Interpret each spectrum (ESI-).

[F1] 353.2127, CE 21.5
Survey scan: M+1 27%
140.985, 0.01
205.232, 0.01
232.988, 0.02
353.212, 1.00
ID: Tentative composition C23H29O3-. A better scan would help confirm this. Retention 32.3 min.

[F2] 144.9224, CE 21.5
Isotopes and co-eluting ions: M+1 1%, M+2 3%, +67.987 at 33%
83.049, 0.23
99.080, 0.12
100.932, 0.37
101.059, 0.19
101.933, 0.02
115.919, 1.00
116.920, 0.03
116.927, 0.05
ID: Reads as inorganic or metal-containing ion. Confidence 0.80. Retention 32.3 min.

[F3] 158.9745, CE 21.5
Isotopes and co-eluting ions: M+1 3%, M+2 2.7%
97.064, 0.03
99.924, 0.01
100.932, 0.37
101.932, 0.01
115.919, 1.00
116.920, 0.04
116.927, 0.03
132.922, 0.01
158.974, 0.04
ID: Reads as inorganic or metal-containing ion. Confidence 0.80. Retention 32.3 min.

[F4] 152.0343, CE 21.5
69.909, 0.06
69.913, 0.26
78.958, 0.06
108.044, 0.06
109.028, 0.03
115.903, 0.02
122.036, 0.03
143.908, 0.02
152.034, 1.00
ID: Neutral losses: HNCO to 109.028, CO2 to 108.044. Retention 32.1 min.

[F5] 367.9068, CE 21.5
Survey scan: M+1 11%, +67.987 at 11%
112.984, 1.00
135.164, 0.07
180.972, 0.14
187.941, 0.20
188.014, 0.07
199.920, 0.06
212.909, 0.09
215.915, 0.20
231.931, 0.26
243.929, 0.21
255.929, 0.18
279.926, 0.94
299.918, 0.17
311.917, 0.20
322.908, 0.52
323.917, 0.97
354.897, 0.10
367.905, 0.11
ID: Reads as inorganic or metal-containing ion. Confidence 0.80. Retention 32.1 min.

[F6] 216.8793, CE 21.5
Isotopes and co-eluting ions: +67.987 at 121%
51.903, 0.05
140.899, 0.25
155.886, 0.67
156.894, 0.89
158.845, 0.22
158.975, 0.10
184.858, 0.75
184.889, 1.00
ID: Reads as inorganic or metal-containing ion. Confidence 0.80. Retention 32.3 min.

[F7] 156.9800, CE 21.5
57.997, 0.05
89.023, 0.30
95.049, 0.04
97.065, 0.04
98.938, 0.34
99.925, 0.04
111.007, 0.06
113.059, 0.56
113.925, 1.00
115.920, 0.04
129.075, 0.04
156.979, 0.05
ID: Reads as inorganic or metal-containing ion. Confidence 0.80. The spectrum may be mixed. Retention 32.2 min.

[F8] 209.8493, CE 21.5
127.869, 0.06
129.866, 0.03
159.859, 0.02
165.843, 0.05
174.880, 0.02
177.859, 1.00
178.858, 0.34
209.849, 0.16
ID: Reads as inorganic or metal-containing ion. Confidence 0.80. Retention 32.2 min.

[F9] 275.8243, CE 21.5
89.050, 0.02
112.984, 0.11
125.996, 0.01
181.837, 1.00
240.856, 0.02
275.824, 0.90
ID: Reads as inorganic or metal-containing ion. A better scan would help confirm this. Confidence 0.78. Retention 32.3 min.

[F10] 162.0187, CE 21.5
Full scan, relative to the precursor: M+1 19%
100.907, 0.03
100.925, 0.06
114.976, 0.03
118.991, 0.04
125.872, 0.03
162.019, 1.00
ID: Reads as inorganic or metal-containing ion. Confidence 0.65. Retention 32.1 min.

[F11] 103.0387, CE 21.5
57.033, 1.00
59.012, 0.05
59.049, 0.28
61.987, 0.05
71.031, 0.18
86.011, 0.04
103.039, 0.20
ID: Neutral losses: CO2 to 59.049, CH2O2 to 57.033. Retention 32.2 min.

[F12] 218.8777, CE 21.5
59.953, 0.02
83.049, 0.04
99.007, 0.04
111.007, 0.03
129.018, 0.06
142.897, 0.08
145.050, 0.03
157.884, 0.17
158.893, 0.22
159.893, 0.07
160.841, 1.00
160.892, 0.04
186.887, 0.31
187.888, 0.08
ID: Reads as inorganic or metal-containing ion. Confidence 0.80. The spectrum may be mixed. Retention 32.2 min.

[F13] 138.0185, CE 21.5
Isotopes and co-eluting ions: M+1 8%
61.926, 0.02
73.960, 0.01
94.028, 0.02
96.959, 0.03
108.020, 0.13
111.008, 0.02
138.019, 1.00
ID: Reads as inorganic or metal-containing ion. A better scan would help confirm this. Confidence 0.78. Retention 32.2 min.

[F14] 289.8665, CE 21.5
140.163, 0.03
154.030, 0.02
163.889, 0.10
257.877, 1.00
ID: Reads as inorganic or metal-containing ion. A better scan would help confirm this. Confidence 0.78. Retention 32.2 min.

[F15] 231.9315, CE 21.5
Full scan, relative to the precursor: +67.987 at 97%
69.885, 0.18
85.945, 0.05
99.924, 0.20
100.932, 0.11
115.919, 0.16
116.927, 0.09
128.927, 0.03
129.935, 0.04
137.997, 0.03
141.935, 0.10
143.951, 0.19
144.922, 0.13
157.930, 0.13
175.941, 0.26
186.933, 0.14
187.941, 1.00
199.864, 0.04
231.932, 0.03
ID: Reads as inorganic or metal-containing ion. Confidence 0.80. Retention 32.1 min.

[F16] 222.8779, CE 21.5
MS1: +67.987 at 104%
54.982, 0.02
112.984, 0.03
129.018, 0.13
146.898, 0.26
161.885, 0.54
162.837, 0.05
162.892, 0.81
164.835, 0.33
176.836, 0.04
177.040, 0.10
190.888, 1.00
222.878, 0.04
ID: Reads as inorganic or metal-containing ion. Confidence 0.80. Retention 32.1 min.

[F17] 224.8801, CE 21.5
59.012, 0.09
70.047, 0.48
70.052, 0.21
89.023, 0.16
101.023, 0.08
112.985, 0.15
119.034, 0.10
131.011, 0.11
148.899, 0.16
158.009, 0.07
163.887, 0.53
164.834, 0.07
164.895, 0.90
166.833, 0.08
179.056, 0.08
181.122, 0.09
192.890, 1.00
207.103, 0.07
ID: Reads as inorganic or metal-containing ion. Confidence 0.80. The spectrum may be mixed. Retention 32.3 min.

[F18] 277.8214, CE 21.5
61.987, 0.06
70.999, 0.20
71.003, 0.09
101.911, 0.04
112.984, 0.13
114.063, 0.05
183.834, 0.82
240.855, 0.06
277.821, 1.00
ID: Reads as inorganic or metal-containing ion. Confidence 0.80. Retention 32.2 min.

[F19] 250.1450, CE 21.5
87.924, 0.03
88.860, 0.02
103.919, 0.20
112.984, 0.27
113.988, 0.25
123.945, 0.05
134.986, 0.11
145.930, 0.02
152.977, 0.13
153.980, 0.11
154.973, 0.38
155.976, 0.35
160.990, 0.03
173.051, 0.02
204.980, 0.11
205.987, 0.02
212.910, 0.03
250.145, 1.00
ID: Reads as inorganic or metal-containing ion. Confidence 0.80. The spectrum may be mixed. Retention 32.3 min.

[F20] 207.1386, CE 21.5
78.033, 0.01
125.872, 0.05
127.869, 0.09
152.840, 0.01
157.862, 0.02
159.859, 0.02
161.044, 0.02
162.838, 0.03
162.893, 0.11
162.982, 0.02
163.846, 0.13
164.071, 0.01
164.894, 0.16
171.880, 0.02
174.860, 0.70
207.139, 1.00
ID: Reads as inorganic or metal-containing ion. Confidence 0.80. The spectrum may be mixed. Retention 32.2 min.

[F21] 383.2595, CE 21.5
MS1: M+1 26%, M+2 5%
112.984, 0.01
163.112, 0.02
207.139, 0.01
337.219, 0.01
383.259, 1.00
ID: Likely formula C25H36O3 ([M-H]-, ion C25H35O3-). Retention 32.3 min.

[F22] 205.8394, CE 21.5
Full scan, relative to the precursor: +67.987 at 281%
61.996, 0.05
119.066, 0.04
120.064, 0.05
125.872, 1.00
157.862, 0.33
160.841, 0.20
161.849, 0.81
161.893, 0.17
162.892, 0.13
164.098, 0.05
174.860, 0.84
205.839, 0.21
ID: Reads as inorganic or metal-containing ion. Confidence 0.80. Retention 32.2 min.

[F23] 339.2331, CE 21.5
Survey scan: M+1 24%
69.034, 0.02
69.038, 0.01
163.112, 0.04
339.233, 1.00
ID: Composition C23H31O2-; not identified further. Retention 32.2 min.

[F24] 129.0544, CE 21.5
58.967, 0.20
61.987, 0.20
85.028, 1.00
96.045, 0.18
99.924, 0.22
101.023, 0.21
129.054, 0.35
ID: Unassigned. The spectrum may be mixed. Retention 32.1 min.

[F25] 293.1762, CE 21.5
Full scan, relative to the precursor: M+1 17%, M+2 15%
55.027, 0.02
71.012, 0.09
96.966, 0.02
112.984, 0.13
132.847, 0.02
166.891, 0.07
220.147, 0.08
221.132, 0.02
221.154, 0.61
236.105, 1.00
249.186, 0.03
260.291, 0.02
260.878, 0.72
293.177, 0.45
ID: Likely formula C17H26O4 ([M-H]-, ion C17H25O4-). A better scan would help confirm this. Confidence 0.86. Retention 32.2 min.
Assigned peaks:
- 293.177: C17H25O4- precursor
- 236.105: C13H16O4-•
- 221.154: C14H21O2- loss of C3H4O2

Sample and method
Organism or sample type: Solanum lycopersicum
MS platform: Thermo Q Exactive Plus Orbitrap
Preparation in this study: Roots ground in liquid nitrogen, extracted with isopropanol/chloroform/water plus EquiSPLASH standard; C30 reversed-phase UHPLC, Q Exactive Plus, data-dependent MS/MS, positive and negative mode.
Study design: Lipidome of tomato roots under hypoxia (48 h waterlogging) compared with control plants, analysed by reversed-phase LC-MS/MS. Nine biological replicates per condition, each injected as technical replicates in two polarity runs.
Sample: material: roots; extract: isopropanol/chloroform/methanol lipid extraction; treatment: hypoxia (48 h waterlogging); strain: Moneymaker; method: C30 reversed phase, negative mode
Project: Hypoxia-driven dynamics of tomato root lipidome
